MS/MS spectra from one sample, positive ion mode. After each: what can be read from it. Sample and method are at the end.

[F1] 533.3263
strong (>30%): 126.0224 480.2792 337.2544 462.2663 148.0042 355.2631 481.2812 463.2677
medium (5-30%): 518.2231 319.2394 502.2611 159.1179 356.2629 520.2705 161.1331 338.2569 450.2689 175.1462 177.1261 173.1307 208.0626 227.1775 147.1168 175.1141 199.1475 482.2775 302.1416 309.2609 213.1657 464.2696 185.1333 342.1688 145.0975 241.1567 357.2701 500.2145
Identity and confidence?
[M+NH4]+ of C26H45NO7S; best candidate, uncertain: taurohyocholic acid, CC(CCC(=O)NCCS(=O)(=O)O)C1CCC2C3C(O)C(O)C4CC(O)CCC4(C)C3CCC12C. Class: Steroids and steroid derivatives. Elutes at 4.1 min.
Peaks: 126.0224 = C2H8NO3S+; 145.0975 = C6H13N2O2+; 147.1168 = C11H15+; 159.1179 = C12H15+; 161.1331 = C12H17+; 185.1333 = C14H17+; 199.1475 = C15H19+; 208.0626 = C13H8N2O+•; 302.1416 = C14H24NO4S+; 309.2609 = C20H37S+; 319.2394 = C19H31N2O2+; 337.2544 = C24H33O+; 355.2631 = C24H35O2+; 356.2629 = C20H38NO2S+; 450.2689 = C25H40NO4S+; 462.2663 = C26H40NO4S+; 480.2792 = C26H42NO5S+
Ranked candidates for C26H45NO7S [M+NH4]+: taurohyocholic acid, CC(CCC(=O)NCCS(=O)(=O)O)C1CCC2C3C(O)C(O)C4CC(O)CCC4(C)C3CCC12C (66%); CC(CCC(=O)NCCS(=O)(=O)O)C1CCC2C3(O)CCC4CC(O)CCC4(C)C3CC(O)C12C (5%); not listed (29%)

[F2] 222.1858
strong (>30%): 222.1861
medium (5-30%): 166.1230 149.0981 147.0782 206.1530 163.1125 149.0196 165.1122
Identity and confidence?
Ion formula probably C14H24NO+. Elutes at 4.1 min.

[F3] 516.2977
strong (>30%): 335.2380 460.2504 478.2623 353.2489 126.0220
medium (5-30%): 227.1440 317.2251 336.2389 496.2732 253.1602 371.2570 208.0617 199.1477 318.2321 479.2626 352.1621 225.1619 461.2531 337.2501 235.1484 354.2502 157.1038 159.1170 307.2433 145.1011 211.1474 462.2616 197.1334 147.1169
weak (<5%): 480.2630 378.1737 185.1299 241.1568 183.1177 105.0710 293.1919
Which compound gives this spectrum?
[M+H]+ of C26H45NO7S; probably Taurocholic acid, CC(CCC(=O)NCCS(=O)(=O)O)C1CCC2C3C(O)CC4CC(O)CCC4(C)C3CC(O)C12C or a near isomer. Class: Steroids and steroid derivatives. Elutes at 4.1 min.
Peaks: 126.0220 = C2H8NO3S+; 145.1011 = C11H13+; 147.1169 = C11H15+; 157.1038 = C9H17S+; 159.1170 = C12H15+; 183.1177 = C14H15+; 197.1334 = C15H17+; 199.1477 = C15H19+; 227.1440 = C16H19O+; 235.1484 = C18H19+; 307.2433 = C23H31+; 335.2380 = C24H31O+; 353.2489 = C24H33O2+; 371.2570 = C24H35O3+
Ranked candidates for C26H45NO7S [M+H]+: Taurocholic acid, CC(CCC(=O)NCCS(=O)(=O)O)C1CCC2C3C(O)CC4CC(O)CCC4(C)C3CC(O)C12C (6%); CC(CCC(=O)NCCS(=O)(=O)O)C1CCC2C3(O)CCC4CC(O)CCC4(C)C3CC(O)C12C (6%); CC(CCC(=O)O)C1CCC2C3C(O)CC4CC(O)CC(S(=O)(=O)CCN)C4(C)C3CC(O)C12C (6%); not listed (82%)

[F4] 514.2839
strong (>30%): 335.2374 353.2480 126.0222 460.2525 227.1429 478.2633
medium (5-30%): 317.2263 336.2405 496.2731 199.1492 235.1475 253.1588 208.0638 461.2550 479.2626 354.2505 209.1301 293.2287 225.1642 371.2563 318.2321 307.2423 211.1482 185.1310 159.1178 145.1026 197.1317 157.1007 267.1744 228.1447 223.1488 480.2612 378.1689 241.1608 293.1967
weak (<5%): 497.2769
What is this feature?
Likely 7-oxo-taurodeoxycholate, CC(CCC(=O)NCCS(=O)(=O)O)C1CCC2C3C(=O)CC4CC(O)CCC4(C)C3CC(O)C12C (C26H43NO7S, [M+H]+). Class: Steroids and steroid derivatives. Elutes at 4.1 min.
Peaks: 126.0222 = C2H8NO3S+; 157.1007 = C12H13+; 159.1178 = C12H15+; 199.1492 = C15H19+; 208.0638 = C7H14NO4S+ (piece *C(C)CCC(=O)NCCS(=O)(=O)O); 211.1482 = C16H19+; 223.1488 = C17H19+; 225.1642 = C17H21+; 227.1429 = C16H19O+; 235.1475 = C18H19+; 253.1588 = C18H21O+; 267.1744 = C19H23O+; 293.1967 = C14H29O6+; 307.2423 = C23H31+; 317.2263 = C24H29+; 335.2374 = C24H31O+; 353.2480 = C24H33O2+; 460.2525 = C26H38NO4S+; 478.2633 = C26H40NO5S+; 496.2731 = C26H42NO6S+
Ranked candidates for C26H43NO7S [M+H]+: 7-oxo-taurodeoxycholate, CC(CCC(=O)NCCS(=O)(=O)O)C1CCC2C3C(=O)CC4CC(O)CCC4(C)C3CC(O)C12C (70%); not listed (30%)

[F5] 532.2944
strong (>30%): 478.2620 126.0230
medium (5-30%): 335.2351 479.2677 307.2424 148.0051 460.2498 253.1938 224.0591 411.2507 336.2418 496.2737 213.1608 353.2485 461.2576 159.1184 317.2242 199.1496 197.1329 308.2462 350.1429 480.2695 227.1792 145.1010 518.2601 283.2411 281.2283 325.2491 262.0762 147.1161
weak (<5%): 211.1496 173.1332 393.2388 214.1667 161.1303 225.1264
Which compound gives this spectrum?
Ion formula probably C26H46NO8S+. This scan alone may not settle the call. Elutes at 4.1 min.
Peaks: 126.0230 = C2H8NO3S+; 145.1010 = C11H13+; 147.1161 = C11H15+; 173.1332 = C13H17+; 197.1329 = C15H17+; 224.0591 = C7H14NO5S+; 227.1792 = C17H23+; 307.2424 = C23H31+; 353.2485 = C24H33O2+; 460.2498 = C23H40O7S+•; 461.2576 = C23H41O7S+; 478.2620 = C26H40NO5S+; 496.2737 = C26H42NO6S+
Ranked candidates for C26H45NO8S [M+H]+: CC(CCC(=O)NCCS(=O)(=O)O)C1CCC2C3C(O)CC4C(O)C(O)CCC4(C)C3CC(O)C12C (11%); CCC12CCC(O)CC1C(O)C(O)C1C3CCC(C(C)CCC(=O)NCCS(=O)(=O)O)C3C(O)CC12 (5%); not listed (84%)

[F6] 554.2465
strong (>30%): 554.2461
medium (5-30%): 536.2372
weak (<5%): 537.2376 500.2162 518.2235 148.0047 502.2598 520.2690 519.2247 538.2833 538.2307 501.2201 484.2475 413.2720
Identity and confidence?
Neutral losses: H2O to 536.2372, 3 H2O to 500.2162. Elutes at 4.4 min.

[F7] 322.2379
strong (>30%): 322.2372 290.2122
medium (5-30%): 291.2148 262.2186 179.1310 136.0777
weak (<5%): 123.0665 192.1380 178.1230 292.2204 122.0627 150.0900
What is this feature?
Likely formula C19H31NO3 ([M+H]+, ion C19H32NO3+). This scan alone may not settle the call. Elutes at 4.8 min.
Peaks: 178.1230 = C11H16NO+; 179.1310 = C11H17NO+•; 192.1380 = C12H18NO+; 290.2122 = C18H28NO2+; 322.2372 = precursor
Ranked candidates for C19H31NO3 [M+H]+: Penicolinate D, COC(=O)c1ccc(CCCCCCCCCCC(C)O)cn1 (9%); CCCCCCCCC1CCC(O)c2[nH]c(C)c(OC)c(=O)c21 (3%); not listed (88%)

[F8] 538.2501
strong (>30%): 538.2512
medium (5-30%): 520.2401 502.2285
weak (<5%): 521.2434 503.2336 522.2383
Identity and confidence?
Neutral losses: H2O to 520.2401, 2 H2O to 502.2285. Elutes at 4.9 min.

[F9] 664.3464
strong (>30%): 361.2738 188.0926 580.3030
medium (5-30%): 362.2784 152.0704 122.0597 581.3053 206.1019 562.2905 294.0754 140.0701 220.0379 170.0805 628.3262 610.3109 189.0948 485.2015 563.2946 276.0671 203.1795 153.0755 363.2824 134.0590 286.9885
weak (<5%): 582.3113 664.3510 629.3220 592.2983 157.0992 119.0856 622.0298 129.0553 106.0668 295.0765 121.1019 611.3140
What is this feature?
Likely formula C31H54NO12P ([M+H]+, ion C31H55NO12P+). Elutes at 6.1 min.
Peaks: 122.0597 = C7H8NO+; 140.0701 = C7H10NO2+; 152.0704 = C8H10NO2+; 170.0805 = C8H12NO3+; 188.0926 = C8H14NO4+; 203.1795 = C15H23+; 206.1019 = C8H16NO5+; 220.0379 = C7H11NO5P+; 294.0754 = C17H12NO4+; 361.2738 = C23H37O3+; 562.2905 = C27H47O10P+•; 580.3030 = C30H47NO8P+; 610.3109 = C28H51O12P+•; 628.3262 = C31H51NO10P+; 664.3510 = precursor
Ranked candidates for C31H54NO12P [M+H]+: CCCCCC=CCC=CCC=CCC=CCCCC(=O)OC(CO)COP(=O)(O)OCCNCC1(O)OCC(O)C(O)C1O (in silico) (13%); CCCCCC=CCC=CCC=CCC=CCCCC(=O)OCC(O)COP(=O)(O)OCCNCC1(O)OCC(O)C(O)C1O (in silico) (6%); not listed (81%)

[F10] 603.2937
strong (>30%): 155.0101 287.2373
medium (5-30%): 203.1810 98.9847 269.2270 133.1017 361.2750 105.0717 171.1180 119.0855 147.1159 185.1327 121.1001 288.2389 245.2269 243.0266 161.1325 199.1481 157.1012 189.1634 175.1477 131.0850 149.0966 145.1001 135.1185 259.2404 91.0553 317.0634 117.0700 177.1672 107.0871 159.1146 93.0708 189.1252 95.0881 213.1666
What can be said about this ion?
Ion formula probably C29H48O11P+. Elutes at 6.2 min.
Peaks: 91.0553 = C7H7+; 93.0708 = C7H9+; 98.9847 = H4O4P+; 117.0700 = C9H9+; 119.0855 = C9H11+; 131.0850 = C10H11+; 133.1017 = C10H13+; 149.0966 = C10H13O+; 155.0101 = C3H8O5P+; 157.1012 = C12H13+; 161.1325 = C12H17+; 171.1180 = C13H15+; 175.1477 = C13H19+; 185.1327 = C14H17+; 189.1634 = C14H21+; 199.1481 = C15H19+; 243.0266 = C6H12O8P+; 245.2269 = C18H29+; 269.2270 = C20H29+; 287.2373 = C20H31O+; 317.0634 = C9H18O10P+; 361.2750 = C23H37O3+

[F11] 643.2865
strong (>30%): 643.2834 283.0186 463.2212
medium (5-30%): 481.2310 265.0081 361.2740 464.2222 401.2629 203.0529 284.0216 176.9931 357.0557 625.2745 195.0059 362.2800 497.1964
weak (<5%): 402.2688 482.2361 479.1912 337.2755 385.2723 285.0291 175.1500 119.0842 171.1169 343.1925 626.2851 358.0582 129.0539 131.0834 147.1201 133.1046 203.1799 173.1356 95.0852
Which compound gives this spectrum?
Tentatively the lipid LPI 20:4 (C29H49O12P, [M+Na]+). Elutes at 6.2 min.
Peaks: 171.1169 = C13H15+; 176.9931 = C3H7NaO5P+; 203.0529 = C6H12NaO6+; 265.0081 = C6H11NaO8P+; 283.0186 = C6H13NaO9P+; 337.2755 = C21H37O3+; 357.0557 = C9H19NaO11P+; 361.2740 = C23H37O3+; 463.2212 = C23H37NaO6P+; 625.2745 = C29H47NaO11P+; 643.2834 = precursor

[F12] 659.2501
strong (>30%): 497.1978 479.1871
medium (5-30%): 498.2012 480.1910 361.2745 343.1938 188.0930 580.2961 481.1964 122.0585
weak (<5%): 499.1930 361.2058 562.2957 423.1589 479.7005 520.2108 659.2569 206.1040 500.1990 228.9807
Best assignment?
Neutral losses: C6H10O5 to 497.1978, C6H12O6 to 479.1871. Elutes at 6.2 min.

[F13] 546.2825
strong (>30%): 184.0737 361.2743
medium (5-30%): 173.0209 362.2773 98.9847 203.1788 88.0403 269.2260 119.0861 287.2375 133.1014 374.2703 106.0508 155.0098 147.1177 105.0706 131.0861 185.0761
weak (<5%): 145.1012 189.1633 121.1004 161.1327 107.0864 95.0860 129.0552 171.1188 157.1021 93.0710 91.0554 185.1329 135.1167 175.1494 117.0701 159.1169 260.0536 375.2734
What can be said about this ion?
Tentatively the lipid LPS 20:4 (C26H44NO9P, [M+H]+). Elutes at 6.2 min.
Peaks: 88.0403 = C3H6NO2+; 95.0860 = C7H11+; 98.9847 = H4O4P+; 105.0706 = C8H9+; 106.0508 = C3H8NO3+; 107.0864 = C8H11+; 119.0861 = C9H11+; 121.1004 = C9H13+; 129.0552 = C6H9O3+; 131.0861 = C10H11+; 133.1014 = C10H13+; 145.1012 = C11H13+; 147.1177 = C11H15+; 155.0098 = C3H8O5P+; 157.1021 = C12H13+; 161.1327 = C12H17+; 173.0209 = C3H10O6P+; 184.0737 = C5H15NO4P+; 189.1633 = C14H21+; 203.1788 = C15H23+; 269.2260 = C20H29+; 287.2375 = C20H31O+; 361.2743 = C23H37O3+; 374.2703 = C23H36NO3+

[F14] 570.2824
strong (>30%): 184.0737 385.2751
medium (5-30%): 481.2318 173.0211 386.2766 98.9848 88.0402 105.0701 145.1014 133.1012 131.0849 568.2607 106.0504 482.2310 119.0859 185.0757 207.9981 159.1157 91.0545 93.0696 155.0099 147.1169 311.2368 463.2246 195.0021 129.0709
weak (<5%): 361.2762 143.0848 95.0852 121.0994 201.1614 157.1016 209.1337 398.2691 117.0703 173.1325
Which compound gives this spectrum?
Likely the lipid LPS 22:6 (C28H44NO9P, [M+H]+). Elutes at 6.2 min.
Peaks: 88.0402 = C3H6NO2+; 91.0545 = C7H7+; 93.0696 = C7H9+; 95.0852 = C7H11+; 98.9848 = H4O4P+; 105.0701 = C8H9+; 106.0504 = C3H8NO3+; 119.0859 = C9H11+; 129.0709 = C10H9+; 131.0849 = C10H11+; 133.1012 = C10H13+; 143.0848 = C11H11+; 145.1014 = C11H13+; 147.1169 = C11H15+; 155.0099 = C3H8O5P+; 157.1016 = C12H13+; 173.0211 = C3H10O6P+; 184.0737 = C5H15NO4P+; 209.1337 = C16H17+; 311.2368 = C22H31O+; 385.2751 = C25H37O3+; 398.2691 = C25H36NO3+; 463.2246 = C25H36O6P+; 482.2310 = C24H37NO7P+

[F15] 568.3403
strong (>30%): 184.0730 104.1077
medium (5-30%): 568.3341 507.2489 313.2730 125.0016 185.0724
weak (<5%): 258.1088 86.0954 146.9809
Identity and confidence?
Likely the lipid LPC 22:6 (C30H50NO7P, [M+H]+). Elutes at 6.3 min.
Peaks: 104.1077 = C5H14NO+; 184.0730 = C5H15NO4P+; 313.2730 = C19H37O3+; 568.3341 = precursor

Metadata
Organism: Mus musculus
MS platform: impact
Study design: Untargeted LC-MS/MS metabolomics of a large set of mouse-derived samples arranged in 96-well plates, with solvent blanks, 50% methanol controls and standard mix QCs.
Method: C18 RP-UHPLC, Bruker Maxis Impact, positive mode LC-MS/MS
